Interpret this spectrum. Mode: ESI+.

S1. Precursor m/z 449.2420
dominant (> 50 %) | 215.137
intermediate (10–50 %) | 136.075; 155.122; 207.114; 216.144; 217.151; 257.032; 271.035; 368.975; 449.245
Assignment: Best ion formula, uncertain: C22H33N4O6+. This scan alone may not settle the call. Observed at 131 s.

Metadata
Organism or sample type: Homo sapiens
Mass spectrometer: impact
Preparation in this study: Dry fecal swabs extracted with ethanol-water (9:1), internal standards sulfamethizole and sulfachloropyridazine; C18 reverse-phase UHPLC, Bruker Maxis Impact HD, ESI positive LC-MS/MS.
Time: day 0
Clinical group: healthy
Extract: ethanol-water (9:1)
Method: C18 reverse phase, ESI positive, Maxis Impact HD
Material: feces
Data set: Malawi Legume Study
